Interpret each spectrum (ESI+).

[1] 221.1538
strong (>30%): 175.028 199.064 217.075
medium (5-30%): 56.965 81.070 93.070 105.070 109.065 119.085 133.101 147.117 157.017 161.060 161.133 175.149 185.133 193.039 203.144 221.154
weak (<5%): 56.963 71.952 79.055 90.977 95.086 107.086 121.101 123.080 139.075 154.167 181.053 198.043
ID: Ion formula probably C14H21O2+. Some main peaks are unassigned, so the spectrum may be mixed. RT 4.5 min.

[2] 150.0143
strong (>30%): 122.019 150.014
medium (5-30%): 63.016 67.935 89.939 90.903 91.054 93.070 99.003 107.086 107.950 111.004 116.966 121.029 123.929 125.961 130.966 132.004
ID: Mass differences fit H2O to 132.004, CO to 122.019. RT 2.0 min.

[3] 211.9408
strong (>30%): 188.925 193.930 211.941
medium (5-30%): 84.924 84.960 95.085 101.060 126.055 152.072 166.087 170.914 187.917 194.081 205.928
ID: Likely inorganic or metal-containing ion. RT 0.6 min.

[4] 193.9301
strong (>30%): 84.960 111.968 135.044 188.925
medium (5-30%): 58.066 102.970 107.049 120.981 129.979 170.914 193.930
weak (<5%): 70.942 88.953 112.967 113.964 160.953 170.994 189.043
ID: Unknown. RT 12.0 min.

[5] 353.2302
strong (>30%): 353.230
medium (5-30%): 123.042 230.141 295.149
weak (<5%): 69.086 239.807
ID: Ion formula probably C18H34NaO5+. RT 5.3 min.

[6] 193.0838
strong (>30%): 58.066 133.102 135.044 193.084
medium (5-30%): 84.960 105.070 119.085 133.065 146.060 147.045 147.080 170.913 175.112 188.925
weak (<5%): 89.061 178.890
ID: Low-mass fragments fit 119.085 C9H11+, 58.066 C3H8N+. RT 2.2 min.

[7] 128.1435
strong (>30%): 128.143 [precursor]
medium (5-30%): 55.055 [C4H7+ (loss of C4H11N)] 83.086 [C6H11+ (loss of C2H7N)] 100.076
weak (<5%): 56.965 69.034 72.044 72.081 82.065 83.050 84.045 84.081 [C5H10N+ (loss of C3H8)] 84.089 100.024 105.003 110.060 111.044 118.035
ID: Ion formula probably C8H18N+. This spectrum alone may not be enough to confirm it. RT 0.6 min.

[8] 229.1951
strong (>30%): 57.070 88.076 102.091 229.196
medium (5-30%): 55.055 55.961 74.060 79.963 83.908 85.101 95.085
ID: The ion is C17H25+. A better scan would help confirm this. RT 6.8 min.

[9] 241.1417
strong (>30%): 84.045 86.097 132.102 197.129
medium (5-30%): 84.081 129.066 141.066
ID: Low-mass fragments fit 132.102 C6H14NO2+, 86.097 C5H12N+, 84.081 C5H10N+. RT 2.2 min.

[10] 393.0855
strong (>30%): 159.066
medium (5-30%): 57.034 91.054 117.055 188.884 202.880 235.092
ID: Low-mass fragments fit 159.066 C7H11O4+, 117.055 C5H9O3+, 91.054 C7H7+, 57.034 C3H5O+. Formula candidates: C15H21O10S+ 0.44. RT 2.9 min.

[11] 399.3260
strong (>30%): 95.086 [C7H11+] 109.101 [C8H13+] 135.117 [C10H15+] 296.295 399.326 [precursor]
medium (5-30%): 67.055 [C5H7+] 69.070 [C5H9+] 81.070 [C6H9+] 83.086 [C6H11+] 93.070 [C7H9+] 97.101 [C7H13+] 105.070 [C8H9+] 107.085 [C8H11+] 119.086 [C9H11+] 121.101 [C9H13+] 123.042 123.117 [C9H15+] 133.101 [C10H13+] 147.117 [C11H15+] 149.132 [C11H17+] 159.117 [C12H15+] 161.133 [C12H17+] 163.148 [C12H19+] 173.132 [C13H17+] 175.148 [C13H19+] 189.164 [C14H21+] 201.164 [C15H21+] 203.180 [C15H23+] 215.180 [C16H23+] 217.195 [C16H25+] 243.211 [C18H27+] 263.200 [C17H27O2+] 289.215 297.298 303.232 [C20H31O2+ (loss of C7H12)] 317.247 [C21H33O2+ (loss of C6H10)]
ID: The ion is C27H43O2+. Class: Steroids and steroid derivatives. RT 6.2 min.

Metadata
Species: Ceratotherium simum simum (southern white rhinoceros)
MS platform: Q Exactive
Study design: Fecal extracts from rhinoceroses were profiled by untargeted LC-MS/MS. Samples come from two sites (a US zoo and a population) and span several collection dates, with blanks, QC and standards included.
Sample: method: C18 reverse phase, positive ESI, Q Exactive; extract: methanol-water (1:1); material: feces; setting: zoo; health: healthy; sex: female; latitude and longitude as deposited: 32.88 N, 117.23 W
Title: SD Zoo - Rhino fecal samples 2019
Repository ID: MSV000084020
